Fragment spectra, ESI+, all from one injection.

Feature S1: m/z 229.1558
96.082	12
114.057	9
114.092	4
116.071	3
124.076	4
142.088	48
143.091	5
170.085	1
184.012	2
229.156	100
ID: [M]+ of C11H21N2O3; best candidate, uncertain: Tmap, CC(C(=O)N1CCCC1C(=O)[O-])[N+](C)(C)C. RT 0.3 min.
Chance of each structure: Tmap, CC(C(=O)N1CCCC1C(=O)[O-])[N+](C)(C)C as [M]+, p=68% | C[N+](C)(C)CCC(=O)N1CCCC1C(=O)O as [M]+ (in silico), p=3% | something else, p=29%

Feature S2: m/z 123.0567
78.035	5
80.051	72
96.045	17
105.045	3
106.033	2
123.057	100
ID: [M+H]+ of C6H6N2O; best candidate, uncertain: Nicotinamide, NC(=O)c1cccnc1. This scan alone may not settle the call. RT 0.4 min.
Chance of each structure for C6H6N2O [M+H]+: Nicotinamide, NC(=O)c1cccnc1, p=57% | something else, p=43%

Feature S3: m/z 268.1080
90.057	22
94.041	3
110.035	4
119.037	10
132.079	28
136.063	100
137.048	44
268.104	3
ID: Ion C10H14N5O4+, likely [M+H]+ of C10H13N5O4; structure open. RT 0.4 min.
Chance of each structure for C10H13N5O4 [M+H]+: Adenosine, Nc1ncnc2c1ncn2C1OC(CO)C(O)C1O, p=25% | something else, p=75%

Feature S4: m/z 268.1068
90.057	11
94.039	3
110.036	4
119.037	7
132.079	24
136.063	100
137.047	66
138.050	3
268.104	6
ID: [M+H]+ of C10H13N5O4, probably Adenosine, Nc1ncnc2c1ncn2C1OC(CO)C(O)C1O. Class: Purine nucleosides. RT 0.4 min.
Chance of each structure for C10H13N5O4 [M+H]+: Adenosine, Nc1ncnc2c1ncn2C1OC(CO)C(O)C1O, p=81% | something else, p=19%

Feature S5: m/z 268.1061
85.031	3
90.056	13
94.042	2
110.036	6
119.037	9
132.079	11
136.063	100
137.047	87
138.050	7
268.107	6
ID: [M+H]+ of C10H13N5O4, probably Adenosine, Nc1ncnc2c1ncn2C1OC(CO)C(O)C1O. Class: Purine nucleosides. RT 0.4 min.
Chance of each structure for C10H13N5O4 [M+H]+: Adenosine, Nc1ncnc2c1ncn2C1OC(CO)C(O)C1O, p=81% | something else, p=19%

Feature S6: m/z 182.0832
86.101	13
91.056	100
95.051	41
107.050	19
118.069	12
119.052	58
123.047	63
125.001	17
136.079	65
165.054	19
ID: [M+H]+ of C9H11NO3, probably Tyrosine, NC(Cc1ccc(O)cc1)C(=O)O. Class: Carboxylic acids and derivatives. This scan alone may not settle the call. RT 0.5 min.
Chance of each structure for C9H11NO3 [M+H]+: Tyrosine, NC(Cc1ccc(O)cc1)C(=O)O, p=83% | something else, p=17%

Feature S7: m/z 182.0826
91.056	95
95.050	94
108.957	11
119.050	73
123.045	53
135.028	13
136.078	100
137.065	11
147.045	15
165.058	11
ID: [M+H]+ of C9H11NO3, probably Tyrosine, NC(Cc1ccc(O)cc1)C(=O)O. Class: Carboxylic acids and derivatives. RT 0.5 min.
Chance of each structure for C9H11NO3 [M+H]+: Tyrosine, NC(Cc1ccc(O)cc1)C(=O)O, p=87% | something else, p=13%

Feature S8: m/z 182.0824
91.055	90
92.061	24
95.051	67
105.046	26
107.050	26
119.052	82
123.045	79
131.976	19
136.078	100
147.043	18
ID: Fragments: 136.078 C8H10NO+, 123.045 C7H7O2+, 119.052 C8H7O+, 91.055 C7H7+. [M+H]+ of C9H11NO3, probably Tyrosine, NC(Cc1ccc(O)cc1)C(=O)O. Class: Carboxylic acids and derivatives. RT 0.5 min.
Chance of each structure for C9H11NO3 [M+H]+: Tyrosine, NC(Cc1ccc(O)cc1)C(=O)O, p=89% | something else, p=11%

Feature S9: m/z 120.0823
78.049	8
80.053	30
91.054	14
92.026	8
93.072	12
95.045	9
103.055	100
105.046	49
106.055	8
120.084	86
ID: Tentative composition C8H10N+. This scan alone may not settle the call. RT 0.5 min.

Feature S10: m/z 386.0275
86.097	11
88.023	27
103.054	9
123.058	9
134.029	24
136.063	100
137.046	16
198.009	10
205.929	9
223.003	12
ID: Tentatively adenosine 5'-monophosphate, Nc1ncnc2c1ncn2C1OC(COP(=O)(O)O)C(O)C1O or a related isomer (C10H14N5O7P, [M+K]+). Another ion of the same compound would help confirm this. RT 0.5 min.

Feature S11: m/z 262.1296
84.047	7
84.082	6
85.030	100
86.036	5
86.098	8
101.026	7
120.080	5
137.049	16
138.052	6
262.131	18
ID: Ion C11H20NO6+, likely [M+H]+ of C11H19NO6; structure open. This scan alone may not settle the call. RT 0.5 min.

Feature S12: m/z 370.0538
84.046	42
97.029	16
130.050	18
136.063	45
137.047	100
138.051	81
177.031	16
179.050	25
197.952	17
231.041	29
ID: [M+Na]+ of C10H14N5O7P; best candidate, uncertain: adenosine 5'-monophosphate, Nc1ncnc2c1ncn2C1OC(COP(=O)(O)O)C(O)C1O. Another ion of the same compound would help confirm this. RT 0.6 min.

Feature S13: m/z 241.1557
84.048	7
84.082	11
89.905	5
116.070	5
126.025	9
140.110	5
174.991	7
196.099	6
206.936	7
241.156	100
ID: Tentative composition C12H21N2O3+. This scan alone may not settle the call. RT 0.6 min.

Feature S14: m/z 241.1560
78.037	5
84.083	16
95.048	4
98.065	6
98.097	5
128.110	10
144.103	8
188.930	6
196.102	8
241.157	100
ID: Tentative composition C12H21N2O3+. This scan alone may not settle the call. RT 0.6 min.

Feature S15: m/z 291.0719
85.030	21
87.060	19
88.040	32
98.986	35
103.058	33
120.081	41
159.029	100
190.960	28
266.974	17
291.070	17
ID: [M+Na]+ of C10H12N4O5; best candidate, uncertain: Inosine, O=c1nc[nH]c2c1ncn2C1OC(CO)C(O)C1O. This scan alone may not settle the call. RT 0.6 min.
Chance of each structure for C10H12N4O5 [M+Na]+: Inosine, O=c1nc[nH]c2c1ncn2C1OC(CO)C(O)C1O, p=60% | Allopurinol riboside, OCC1OC(n2ncc3c(O)ncnc32)C(O)C1O, p=3% | something else, p=37%

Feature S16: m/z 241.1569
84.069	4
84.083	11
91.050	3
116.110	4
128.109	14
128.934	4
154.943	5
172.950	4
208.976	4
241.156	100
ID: Tentative composition C12H21N2O3+. This scan alone may not settle the call. RT 0.6 min.

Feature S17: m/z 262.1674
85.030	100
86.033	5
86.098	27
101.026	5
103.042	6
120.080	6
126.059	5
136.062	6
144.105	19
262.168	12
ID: Tentative composition C12H24NO5+. This scan alone may not settle the call. RT 0.6 min.

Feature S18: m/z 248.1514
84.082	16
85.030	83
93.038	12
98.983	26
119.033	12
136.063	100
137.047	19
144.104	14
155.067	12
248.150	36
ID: Tentatively the lipid CAR 4:0;O (C11H21NO5, [M+H]+). This scan alone may not settle the call. RT 0.6 min.

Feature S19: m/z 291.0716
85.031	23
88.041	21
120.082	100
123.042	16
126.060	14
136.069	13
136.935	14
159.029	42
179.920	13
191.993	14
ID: Ion C10H12N4NaO5+, likely [M+Na]+ of C10H12N4O5; structure open. This scan alone may not settle the call. RT 0.6 min.
Chance of each structure for C10H12N4O5 [M+Na]+: Inosine, O=c1nc[nH]c2c1ncn2C1OC(CO)C(O)C1O, p=40% | something else, p=60%

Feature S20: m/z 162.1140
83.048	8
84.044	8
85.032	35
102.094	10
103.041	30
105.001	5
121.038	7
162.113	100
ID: Tentative composition C7H16NO3+. This scan alone may not settle the call. RT 0.7 min.

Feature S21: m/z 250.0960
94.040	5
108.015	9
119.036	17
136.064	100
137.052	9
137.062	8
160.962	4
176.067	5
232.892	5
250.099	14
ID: Ion C10H12N5O3+, likely [M+H]+ of C10H11N5O3; structure open. This scan alone may not settle the call. RT 0.7 min.

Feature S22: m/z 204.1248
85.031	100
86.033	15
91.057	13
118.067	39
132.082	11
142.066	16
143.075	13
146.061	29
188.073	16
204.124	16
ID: The ion is C9H18NO4+. This scan alone may not settle the call. RT 0.7 min.

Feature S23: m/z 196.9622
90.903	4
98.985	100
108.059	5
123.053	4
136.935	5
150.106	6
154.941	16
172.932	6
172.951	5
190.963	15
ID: Likely inorganic or metal-containing ion. RT 0.8 min.

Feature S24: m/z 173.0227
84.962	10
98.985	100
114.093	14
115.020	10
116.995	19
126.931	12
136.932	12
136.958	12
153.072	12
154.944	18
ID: Ion C3H10O6P+, likely [M+H]+ of C3H9O6P; structure open. This scan alone may not settle the call. RT 0.8 min.
Chance of each structure for C3H9O6P [M+H]+: Glycerol 3-phosphate, O=P(O)(O)OCC(O)CO, p=17% | Glycerol 2-phosphate, O=P(O)(O)OC(CO)CO, p=9% | 1,1-dihydroxypropan-2-yl dihydrogen phosphate, CC(OP(=O)(O)O)C(O)O, p=5% | something else, p=69%

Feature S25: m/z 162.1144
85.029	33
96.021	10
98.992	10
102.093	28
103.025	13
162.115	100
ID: Tentatively Carnitine, C[N+](C)(C)CC(O)CC(=O)O or a related isomer (C7H16NO3, [M]+). RT 0.8 min.
Chance of each structure for C7H16NO3 [M]+: Carnitine, C[N+](C)(C)CC(O)CC(=O)O, p=48% | something else, p=52%

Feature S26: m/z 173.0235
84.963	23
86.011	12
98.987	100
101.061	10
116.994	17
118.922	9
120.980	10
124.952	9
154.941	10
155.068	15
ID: Ion C3H10O6P+, likely [M+H]+ of C3H9O6P; structure open. This scan alone may not settle the call. RT 0.8 min.
Chance of each structure for C3H9O6P [M+H]+: Glycerol 3-phosphate, O=P(O)(O)OCC(O)CO, p=17% | Glycerol 2-phosphate, O=P(O)(O)OC(CO)CO, p=9% | 1,1-dihydroxypropan-2-yl dihydrogen phosphate, CC(OP(=O)(O)O)C(O)O, p=5% | something else, p=69%

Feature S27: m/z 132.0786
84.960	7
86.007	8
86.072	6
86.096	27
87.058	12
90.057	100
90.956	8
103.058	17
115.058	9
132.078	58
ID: Tentatively Creatine, CN(CC(=O)O)C(=N)N or a related isomer (C4H9N3O2, [M+H]+). Class: Carboxylic acids and derivatives. RT 0.8 min.
Chance of each structure for C4H9N3O2 [M+H]+: Creatine, CN(CC(=O)O)C(=N)N, p=48% | 2-carbamimidamidopropanoic acid, CC(NC(=N)N)C(=O)O, p=5% | 2-[[(E)-aminomethylideneamino]-methylamino]acetic acid, CN(CC(=O)O)N=CN, p=4% | something else, p=43%

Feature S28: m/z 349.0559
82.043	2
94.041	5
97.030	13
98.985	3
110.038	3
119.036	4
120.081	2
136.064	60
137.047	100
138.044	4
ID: [M+H]+ of C10H13N4O8P; best candidate, uncertain: Inosine-5'-monophosphate, O=c1nc[nH]c2c1ncn2C1OC(COP(=O)(O)O)C(O)C1O. Class: Purine nucleotides. RT 0.8 min.
Chance of each structure for C10H13N4O8P [M+H]+: Inosine-5'-monophosphate, O=c1nc[nH]c2c1ncn2C1OC(COP(=O)(O)O)C(O)C1O, p=66% | something else, p=34%

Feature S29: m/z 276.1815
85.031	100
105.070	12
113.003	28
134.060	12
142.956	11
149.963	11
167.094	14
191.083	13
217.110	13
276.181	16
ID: Ion C13H26NO5+, likely [M+H]+ of C13H25NO5; structure open. This scan alone may not settle the call. RT 0.9 min.

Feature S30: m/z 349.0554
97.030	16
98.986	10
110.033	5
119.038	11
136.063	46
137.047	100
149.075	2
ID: [M+H]+ of C10H13N4O8P; best candidate, uncertain: Inosine-5'-monophosphate, O=c1nc[nH]c2c1ncn2C1OC(COP(=O)(O)O)C(O)C1O. Class: Purine nucleotides. RT 0.9 min.
Chance of each structure for C10H13N4O8P [M+H]+: Inosine-5'-monophosphate, O=c1nc[nH]c2c1ncn2C1OC(COP(=O)(O)O)C(O)C1O, p=66% | something else, p=34%

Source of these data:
Source: Mus musculus
MS platform: maXis
This injection: material: heart tissue; health: uninfected control
Data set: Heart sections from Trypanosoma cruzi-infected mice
